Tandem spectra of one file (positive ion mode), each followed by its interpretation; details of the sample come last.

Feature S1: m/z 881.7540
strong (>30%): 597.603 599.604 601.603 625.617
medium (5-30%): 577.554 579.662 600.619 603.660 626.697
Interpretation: The ion is C55H102NaO6+. A better scan would help confirm this. Elutes at 28.4 min.

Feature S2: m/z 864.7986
strong (>30%): 565.589 [C38H77O2+] 577.592 [C39H77O2+] 591.627
medium (5-30%): 563.624 605.640 847.878
Interpretation: Best ion formula, uncertain: C54H106NO6+. Elutes at 28.4 min.

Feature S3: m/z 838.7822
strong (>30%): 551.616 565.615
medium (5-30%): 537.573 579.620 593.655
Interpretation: Best ion formula, uncertain: C52H104NO6+. A better scan would help confirm this. Elutes at 28.4 min.

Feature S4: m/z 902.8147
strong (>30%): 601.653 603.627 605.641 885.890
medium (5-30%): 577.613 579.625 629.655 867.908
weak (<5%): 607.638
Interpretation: Best ion formula, uncertain: C57H108NO6+. Elutes at 28.4 min.

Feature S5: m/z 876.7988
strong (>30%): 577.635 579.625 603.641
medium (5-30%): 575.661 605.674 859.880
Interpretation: The ion is C55H106NO6+. A better scan would help confirm this. Elutes at 28.4 min.

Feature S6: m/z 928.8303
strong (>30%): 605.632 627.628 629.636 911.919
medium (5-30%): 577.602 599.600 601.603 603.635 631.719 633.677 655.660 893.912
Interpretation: The ion is C59H110NO6+. A better scan would help confirm this. Elutes at 28.4 min.

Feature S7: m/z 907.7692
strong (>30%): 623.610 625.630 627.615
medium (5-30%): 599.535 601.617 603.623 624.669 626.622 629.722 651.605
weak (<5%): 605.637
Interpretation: The ion is C57H104NaO6+. A better scan would help confirm this. Elutes at 28.5 min.

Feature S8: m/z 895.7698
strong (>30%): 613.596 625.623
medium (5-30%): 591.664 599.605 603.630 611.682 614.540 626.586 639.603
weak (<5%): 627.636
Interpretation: The ion is C56H104NaO6+. A better scan would help confirm this. Elutes at 28.5 min.

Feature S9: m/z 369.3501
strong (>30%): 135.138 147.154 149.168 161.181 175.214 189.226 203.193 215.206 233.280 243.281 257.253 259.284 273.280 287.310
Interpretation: The ion is C27H45+. A better scan would help confirm this. Some main peaks are unassigned, so the spectrum may be mixed. Elutes at 28.5 min.

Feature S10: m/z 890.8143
strong (>30%): 591.607 [C40H79O2+] 603.626
medium (5-30%): 577.609 589.638 593.621 [C40H81O2+] 605.633 617.639 873.938
Interpretation: Best ion formula, uncertain: C56H108NO6+. Elutes at 28.6 min.

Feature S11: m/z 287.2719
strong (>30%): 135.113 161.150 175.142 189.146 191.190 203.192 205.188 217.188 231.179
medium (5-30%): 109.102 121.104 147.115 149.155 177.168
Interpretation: The ion is C21H35+. A better scan would help confirm this. Some main peaks are unassigned, so the spectrum may be mixed. Elutes at 28.6 min.

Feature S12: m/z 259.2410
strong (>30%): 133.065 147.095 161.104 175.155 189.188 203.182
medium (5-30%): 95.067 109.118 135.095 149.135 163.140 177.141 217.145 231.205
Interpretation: The ion is C19H31+. A better scan would help confirm this. Some main peaks are unassigned, so the spectrum may be mixed. Elutes at 28.6 min.

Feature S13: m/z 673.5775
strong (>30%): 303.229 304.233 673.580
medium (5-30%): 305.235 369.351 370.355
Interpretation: Best ion formula, uncertain: C45H76NaO2+. The selected precursor is its M+2 isotope peak. Elutes at 28.6 min.

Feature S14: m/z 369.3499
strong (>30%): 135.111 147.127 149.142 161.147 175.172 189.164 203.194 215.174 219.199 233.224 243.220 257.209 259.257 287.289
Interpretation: Best ion formula, uncertain: C27H45+. A better scan would help confirm this. Some main peaks are unassigned, so the spectrum may be mixed. Elutes at 28.7 min.

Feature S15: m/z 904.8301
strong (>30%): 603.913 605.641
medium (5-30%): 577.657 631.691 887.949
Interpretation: Best ion formula, uncertain: C57H110NO6+. Elutes at 28.7 min.

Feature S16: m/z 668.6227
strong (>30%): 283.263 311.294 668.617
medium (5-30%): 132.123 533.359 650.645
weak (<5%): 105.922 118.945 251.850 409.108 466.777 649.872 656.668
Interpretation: A weak lead: CE 18:2, C45H76O2, [M+NH4]+. The selected precursor is its M+2 isotope peak. Elutes at 28.7 min.

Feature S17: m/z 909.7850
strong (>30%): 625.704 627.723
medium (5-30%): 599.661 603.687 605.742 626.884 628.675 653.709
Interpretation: The ion is C57H106NaO6+. A better scan would help confirm this. Elutes at 28.7 min.

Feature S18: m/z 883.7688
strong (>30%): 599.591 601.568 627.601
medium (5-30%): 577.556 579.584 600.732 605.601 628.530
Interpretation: The ion is C55H104NaO6+. A better scan would help confirm this. Elutes at 28.8 min.

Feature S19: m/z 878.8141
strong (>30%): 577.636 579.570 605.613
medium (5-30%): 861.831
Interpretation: Best ion formula, uncertain: C55H108NO6+. A better scan would help confirm this. Elutes at 28.9 min.

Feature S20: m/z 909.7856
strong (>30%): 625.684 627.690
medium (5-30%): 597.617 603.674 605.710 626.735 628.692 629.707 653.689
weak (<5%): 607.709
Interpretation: The ion is C57H106NaO6+. A better scan would help confirm this. Elutes at 28.9 min.

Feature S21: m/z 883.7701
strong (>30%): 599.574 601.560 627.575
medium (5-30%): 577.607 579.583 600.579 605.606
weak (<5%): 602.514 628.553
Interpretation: The ion is C55H104NaO6+. A better scan would help confirm this. Elutes at 28.9 min.

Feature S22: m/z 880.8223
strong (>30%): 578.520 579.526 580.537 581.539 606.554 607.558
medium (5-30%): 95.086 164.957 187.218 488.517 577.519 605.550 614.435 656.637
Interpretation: The ion is C55H108NO6+. The selected precursor is its M+2 isotope peak. Elutes at 28.9 min.

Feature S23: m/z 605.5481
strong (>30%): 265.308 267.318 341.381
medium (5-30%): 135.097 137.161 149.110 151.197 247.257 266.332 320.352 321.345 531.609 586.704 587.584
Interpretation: The ion is C39H73O4+. A better scan would help confirm this. Elutes at 28.9 min.

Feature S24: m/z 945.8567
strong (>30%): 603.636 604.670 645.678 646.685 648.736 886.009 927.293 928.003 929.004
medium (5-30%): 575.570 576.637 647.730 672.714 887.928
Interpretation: Best ion formula, uncertain: C59H113N2O6+. This ion alone may not settle the call. Elutes at 28.9 min.

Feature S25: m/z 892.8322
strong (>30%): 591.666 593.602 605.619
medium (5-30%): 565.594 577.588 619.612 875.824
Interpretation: Best ion formula, uncertain: C56H110NO6+. Elutes at 29.0 min.

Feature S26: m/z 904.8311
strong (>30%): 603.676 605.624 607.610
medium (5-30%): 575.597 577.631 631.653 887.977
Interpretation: The ion is C57H110NO6+. A better scan would help confirm this. Elutes at 29.0 min.

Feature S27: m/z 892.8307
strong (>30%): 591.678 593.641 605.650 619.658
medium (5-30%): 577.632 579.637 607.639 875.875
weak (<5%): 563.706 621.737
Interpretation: Best ion formula, uncertain: C56H110NO6+. Elutes at 29.2 min.

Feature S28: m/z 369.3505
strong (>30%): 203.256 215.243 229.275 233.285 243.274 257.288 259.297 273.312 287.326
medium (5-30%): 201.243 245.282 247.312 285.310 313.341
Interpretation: Best ion formula, uncertain: C27H45+. A better scan would help confirm this. Some main peaks are unassigned, so the spectrum may be mixed. Elutes at 29.2 min.

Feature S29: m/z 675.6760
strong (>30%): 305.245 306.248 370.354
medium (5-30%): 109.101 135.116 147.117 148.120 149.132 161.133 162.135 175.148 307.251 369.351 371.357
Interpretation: Low-mass fragments fit 161.133 C12H17+, 149.132 C11H17+, 147.117 C11H15+, 135.116 C10H15+, 109.101 C8H13+. Elutes at 29.2 min.

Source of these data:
Instrument: LTQ Velos ETD
Method: LC-MS/MS lipidomics positive mode
Run type: pooled QC
Dataset: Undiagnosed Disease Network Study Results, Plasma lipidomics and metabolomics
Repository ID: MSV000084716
